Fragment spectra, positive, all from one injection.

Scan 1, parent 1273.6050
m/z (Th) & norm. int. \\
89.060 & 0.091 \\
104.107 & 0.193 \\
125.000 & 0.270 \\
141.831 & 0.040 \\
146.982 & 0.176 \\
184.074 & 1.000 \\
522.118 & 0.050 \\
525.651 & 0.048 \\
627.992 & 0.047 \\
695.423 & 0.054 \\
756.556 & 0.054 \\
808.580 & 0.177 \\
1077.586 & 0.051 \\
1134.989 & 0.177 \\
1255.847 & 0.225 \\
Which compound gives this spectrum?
By mass alone: 104.107 C5H14NO+, 89.060 C4H9O2+. Elutes at 8.6 min.

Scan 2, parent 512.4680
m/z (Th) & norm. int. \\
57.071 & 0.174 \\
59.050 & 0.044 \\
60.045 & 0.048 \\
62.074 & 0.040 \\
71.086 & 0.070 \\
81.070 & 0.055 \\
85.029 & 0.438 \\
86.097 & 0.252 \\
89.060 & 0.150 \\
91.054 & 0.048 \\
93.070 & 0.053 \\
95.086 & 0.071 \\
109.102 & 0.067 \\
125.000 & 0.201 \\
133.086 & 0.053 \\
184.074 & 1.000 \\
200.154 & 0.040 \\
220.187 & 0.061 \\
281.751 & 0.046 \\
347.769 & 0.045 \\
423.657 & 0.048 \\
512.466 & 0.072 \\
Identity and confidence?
By mass alone: 109.102 C8H13+, 95.086 C7H11+, 93.070 C7H9+, 89.060 C4H9O2+, 86.097 C5H12N+, 85.029 C4H5O2+, 81.070 C6H9+, 71.086 C5H11+, 57.071 C4H9+. Elutes at 8.6 min.

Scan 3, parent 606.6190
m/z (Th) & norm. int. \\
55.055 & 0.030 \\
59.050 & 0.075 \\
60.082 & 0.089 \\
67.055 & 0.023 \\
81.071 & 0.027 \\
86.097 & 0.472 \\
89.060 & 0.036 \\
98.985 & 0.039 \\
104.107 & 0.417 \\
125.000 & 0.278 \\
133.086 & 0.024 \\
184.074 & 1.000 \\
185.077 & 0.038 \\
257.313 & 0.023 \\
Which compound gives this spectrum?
By mass alone: 104.107 C5H14NO+, 86.097 C5H12N+, 60.082 C3H10N+, 59.050 C3H7O+. Elutes at 8.6 min.

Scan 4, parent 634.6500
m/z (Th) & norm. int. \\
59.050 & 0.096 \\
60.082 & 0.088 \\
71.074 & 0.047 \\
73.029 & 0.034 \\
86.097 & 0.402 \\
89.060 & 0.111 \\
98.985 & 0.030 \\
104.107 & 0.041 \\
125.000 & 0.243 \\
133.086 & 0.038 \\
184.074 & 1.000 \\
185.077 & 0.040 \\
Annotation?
By mass alone: 89.060 C4H9O2+, 86.097 C5H12N+, 60.082 C3H10N+, 59.050 C3H7O+. Elutes at 8.6 min.

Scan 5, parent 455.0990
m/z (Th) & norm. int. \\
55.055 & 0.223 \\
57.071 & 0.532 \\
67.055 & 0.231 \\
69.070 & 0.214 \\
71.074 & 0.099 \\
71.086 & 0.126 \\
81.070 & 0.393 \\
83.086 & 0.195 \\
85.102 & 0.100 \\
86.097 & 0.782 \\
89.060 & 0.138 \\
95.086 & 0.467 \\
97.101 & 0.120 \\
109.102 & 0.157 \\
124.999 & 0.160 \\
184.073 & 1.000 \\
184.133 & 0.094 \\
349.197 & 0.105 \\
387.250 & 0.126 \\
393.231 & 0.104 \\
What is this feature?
By mass alone: 109.102 C8H13+, 97.101 C7H13+, 95.086 C7H11+, 89.060 C4H9O2+, 86.097 C5H12N+, 85.102 C6H13+, 83.086 C6H11+, 81.070 C6H9+, 71.086 C5H11+, 69.070 C5H9+, 67.055 C5H7+, 57.071 C4H9+, 55.055 C4H7+. Elutes at 8.6 min.

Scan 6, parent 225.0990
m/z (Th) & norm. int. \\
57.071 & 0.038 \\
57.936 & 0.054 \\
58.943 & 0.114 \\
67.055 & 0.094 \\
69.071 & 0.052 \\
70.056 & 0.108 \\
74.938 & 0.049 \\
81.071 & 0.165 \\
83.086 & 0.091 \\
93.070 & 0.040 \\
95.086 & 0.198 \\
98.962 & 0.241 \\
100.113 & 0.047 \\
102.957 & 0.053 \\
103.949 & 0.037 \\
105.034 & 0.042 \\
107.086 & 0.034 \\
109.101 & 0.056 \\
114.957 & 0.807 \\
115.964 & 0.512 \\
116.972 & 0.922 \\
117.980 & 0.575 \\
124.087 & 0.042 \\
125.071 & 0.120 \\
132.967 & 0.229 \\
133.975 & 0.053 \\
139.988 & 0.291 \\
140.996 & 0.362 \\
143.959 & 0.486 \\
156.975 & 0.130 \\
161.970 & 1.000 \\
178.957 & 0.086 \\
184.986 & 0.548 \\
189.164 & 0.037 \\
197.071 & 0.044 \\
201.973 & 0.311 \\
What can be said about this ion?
Reads as inorganic or metal-containing ion. This scan alone may not settle the call. Elutes at 8.6 min.

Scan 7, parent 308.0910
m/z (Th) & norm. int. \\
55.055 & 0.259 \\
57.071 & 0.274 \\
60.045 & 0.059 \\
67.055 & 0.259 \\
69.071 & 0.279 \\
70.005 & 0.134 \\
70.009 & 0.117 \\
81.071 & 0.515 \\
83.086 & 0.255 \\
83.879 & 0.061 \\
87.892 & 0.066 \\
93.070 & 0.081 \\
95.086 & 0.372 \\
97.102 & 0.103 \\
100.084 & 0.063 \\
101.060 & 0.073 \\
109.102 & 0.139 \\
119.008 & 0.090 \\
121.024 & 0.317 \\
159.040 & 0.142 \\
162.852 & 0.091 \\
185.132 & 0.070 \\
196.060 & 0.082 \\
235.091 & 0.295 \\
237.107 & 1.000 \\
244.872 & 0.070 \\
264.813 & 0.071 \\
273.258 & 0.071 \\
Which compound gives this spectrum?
By mass alone: 109.102 C8H13+, 97.102 C7H13+, 95.086 C7H11+, 93.070 C7H9+, 83.086 C6H11+, 81.071 C6H9+, 69.071 C5H9+, 67.055 C5H7+, 60.045 C2H6NO+, 57.071 C4H9+, 55.055 C4H7+. Ranked ion formulas (unconfirmed): C10H18N3O6S+ (93% of fragment height). Elutes at 8.6 min.

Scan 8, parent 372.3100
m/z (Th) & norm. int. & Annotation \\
55.055 & 0.085 & C4H7+ \\
57.071 & 0.316 & C4H9+ \\
67.055 & 0.135 & C5H7+ \\
67.997 & 0.050 &  \\
69.071 & 0.141 & C5H9+ \\
70.066 & 0.064 & C4H8N+ \\
71.086 & 0.075 & C5H11+ \\
81.070 & 0.254 & C6H9+ \\
82.074 & 0.051 &  \\
83.086 & 0.057 & C6H11+ \\
85.101 & 0.064 & C6H13+ \\
86.097 & 0.061 & C5H12N+ \\
91.055 & 0.070 & C7H7+ \\
95.086 & 0.292 & C7H11+ \\
96.089 & 0.061 &  \\
97.101 & 0.065 & C7H13+ \\
105.070 & 0.104 & C8H9+ \\
106.087 & 0.066 & C4H12NO2+ \\
109.102 & 0.104 & C8H13+ \\
134.104 & 0.065 &  \\
145.101 & 0.063 & C11H13+ \\
147.117 & 0.104 & C11H15+ \\
161.133 & 0.062 & C12H17+ \\
184.074 & 0.284 &  \\
269.269 & 0.090 &  \\
283.263 & 1.000 & C18H35O2+ (C3H7NO2 lost) \\
344.176 & 0.116 &  \\
354.324 & 0.490 &  \\
356.212 & 0.358 &  \\
Identity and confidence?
Tentative composition C21H42NO4+. This scan alone may not settle the call. Elutes at 8.6 min.

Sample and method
Organism: Papio
Mass spectrometer: Q Exactive
Preparation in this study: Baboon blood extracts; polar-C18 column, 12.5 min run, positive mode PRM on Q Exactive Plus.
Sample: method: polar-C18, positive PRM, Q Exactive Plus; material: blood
Title: Massive UTEP BB Pos PRM 04192019
